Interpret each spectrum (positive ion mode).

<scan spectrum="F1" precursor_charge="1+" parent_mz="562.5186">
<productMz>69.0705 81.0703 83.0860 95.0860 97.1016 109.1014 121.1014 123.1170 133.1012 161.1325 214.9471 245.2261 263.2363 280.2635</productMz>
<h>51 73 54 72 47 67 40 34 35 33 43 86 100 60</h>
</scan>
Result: Low-mass fragments fit 109.1014 C8H13+, 95.0860 C7H11+, 83.0860 C6H11+, 81.0703 C6H9+, 69.0705 C5H9+. It comes off at 9.0 min.

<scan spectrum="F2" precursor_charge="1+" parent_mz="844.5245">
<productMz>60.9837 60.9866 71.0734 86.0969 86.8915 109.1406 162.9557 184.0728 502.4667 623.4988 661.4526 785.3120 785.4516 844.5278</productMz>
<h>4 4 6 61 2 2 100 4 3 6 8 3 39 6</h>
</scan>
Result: Mass differences fit C3H9N to 785.4516. Likely the lipid PC 38:6 (C46H80NO8P, [M+K]+). This ion alone may not settle the call. It comes off at 9.0 min.

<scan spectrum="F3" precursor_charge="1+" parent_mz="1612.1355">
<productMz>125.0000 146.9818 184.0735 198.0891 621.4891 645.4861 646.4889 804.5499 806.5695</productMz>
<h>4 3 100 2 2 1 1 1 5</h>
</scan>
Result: Likely the lipid PC 38:6 (C46H80NO8P, [2M+H]+). This ion alone may not settle the call. It comes off at 9.2 min.

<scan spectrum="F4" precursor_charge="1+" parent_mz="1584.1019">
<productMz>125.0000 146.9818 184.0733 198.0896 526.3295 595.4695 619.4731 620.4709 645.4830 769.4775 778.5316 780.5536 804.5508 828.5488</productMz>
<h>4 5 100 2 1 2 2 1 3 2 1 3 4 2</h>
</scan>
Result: Best ion formula, uncertain: C90H157N2O16P2+. It comes off at 9.0 min.

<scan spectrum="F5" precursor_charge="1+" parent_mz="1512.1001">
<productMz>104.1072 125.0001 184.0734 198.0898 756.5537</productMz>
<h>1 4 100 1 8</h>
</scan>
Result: Tentatively PE-NMe(16:0/20:3(8Z,11Z,14Z)), CCCCCC=CCC=CCC=CCCCCCCC(=O)OC(COC(=O)CCCCCCCCCCCCCCC)COP(=O)(O)OCCNC or a related isomer (C42H78NO8P, [2M+H]+). Class: Glycerophospholipids. This ion alone may not settle the call. It comes off at 9.1 min.

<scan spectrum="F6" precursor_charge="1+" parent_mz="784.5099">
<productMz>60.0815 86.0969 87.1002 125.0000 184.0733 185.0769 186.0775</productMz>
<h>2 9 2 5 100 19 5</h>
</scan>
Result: Tentatively the lipid PC 34:5;O2 (C42H74NO10P, [M+H]+). The spectrum may be mixed. It comes off at 9.2 min.

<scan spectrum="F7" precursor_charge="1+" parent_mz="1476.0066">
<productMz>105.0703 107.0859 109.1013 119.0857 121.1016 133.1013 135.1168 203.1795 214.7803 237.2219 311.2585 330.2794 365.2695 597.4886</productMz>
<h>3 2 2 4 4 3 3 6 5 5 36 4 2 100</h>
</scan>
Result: Best ion formula, uncertain: C82H145N2O16P2+. This ion alone may not settle the call. Some main peaks are unassigned, so the spectrum may be mixed. It comes off at 9.1 min.

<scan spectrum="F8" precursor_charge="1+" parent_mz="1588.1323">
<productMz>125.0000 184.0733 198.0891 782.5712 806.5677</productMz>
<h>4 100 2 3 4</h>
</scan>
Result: Best ion formula, uncertain: C90H161N2O16P2+. It comes off at 9.4 min.

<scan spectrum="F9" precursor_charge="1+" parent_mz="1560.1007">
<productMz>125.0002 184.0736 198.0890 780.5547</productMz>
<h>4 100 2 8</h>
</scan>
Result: Lipid PC 36:5 (C44H78NO8P, [2M+H]+); chains and positions are not fixed. This ion alone may not settle the call. It comes off at 9.1 min.

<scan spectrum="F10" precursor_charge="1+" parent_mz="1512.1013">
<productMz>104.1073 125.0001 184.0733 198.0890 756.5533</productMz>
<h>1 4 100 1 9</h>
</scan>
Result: Likely the lipid PC 34:3 (C42H78NO8P, [2M+H]+). This ion alone may not settle the call. It comes off at 9.4 min.

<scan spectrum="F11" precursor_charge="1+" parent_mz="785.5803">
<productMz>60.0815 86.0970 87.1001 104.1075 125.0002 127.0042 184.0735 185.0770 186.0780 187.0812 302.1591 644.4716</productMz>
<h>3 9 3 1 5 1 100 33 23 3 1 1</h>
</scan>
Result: Best ion formula, uncertain: C43H82N2O8P+. It comes off at 9.1 min.

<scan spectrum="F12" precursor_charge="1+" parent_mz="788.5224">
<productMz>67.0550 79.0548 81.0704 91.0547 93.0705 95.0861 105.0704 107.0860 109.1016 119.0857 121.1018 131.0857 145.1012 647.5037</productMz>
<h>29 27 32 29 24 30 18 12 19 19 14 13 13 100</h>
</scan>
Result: Mass differences fit C2H8NO4P to 647.5037. The ion is C45H75NO8P+. Class: Glycerophospholipids. It comes off at 9.1 min.

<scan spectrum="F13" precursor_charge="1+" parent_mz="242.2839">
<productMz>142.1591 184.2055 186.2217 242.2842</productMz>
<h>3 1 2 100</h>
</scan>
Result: Mass differences fit C4H8 to 186.2217. Likely Tetrabutylammonium, CCCC[N+](CCCC)(CCCC)CCCC or a close isomer (C16H36N, [M]+). Class: Organonitrogen compounds. It comes off at 8.9 min.
Possible structures for C16H36N [M]+ (probability): Tetrabutylammonium, CCCC[N+](CCCC)(CCCC)CCCC, p=48%; none of these, p=52%

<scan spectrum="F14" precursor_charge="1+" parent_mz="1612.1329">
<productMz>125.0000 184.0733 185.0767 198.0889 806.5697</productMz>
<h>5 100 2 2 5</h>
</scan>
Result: Likely the lipid PC 38:6 (C46H80NO8P, [2M+H]+). This ion alone may not settle the call. It comes off at 9.0 min.

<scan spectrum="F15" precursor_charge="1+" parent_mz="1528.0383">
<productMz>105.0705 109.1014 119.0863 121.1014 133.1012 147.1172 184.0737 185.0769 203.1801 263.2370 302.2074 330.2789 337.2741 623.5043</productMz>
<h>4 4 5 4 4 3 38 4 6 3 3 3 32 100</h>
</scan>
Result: The ion is C86H149N2O16P2+. This ion alone may not settle the call. Some main peaks are unassigned, so the spectrum may be mixed. It comes off at 9.3 min.

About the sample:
Organism: Mus musculus
Acquired on: Thermo Q Exactive HF-X Orbitrap
Material: liver
Method: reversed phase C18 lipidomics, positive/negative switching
Strain: C57BL/6J
Genotype: wild type
Extract: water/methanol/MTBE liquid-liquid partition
Sample: chromatography: Reversed phase; Acquity BEH C18 (100 x 2.1mm, 1.7um)
Project: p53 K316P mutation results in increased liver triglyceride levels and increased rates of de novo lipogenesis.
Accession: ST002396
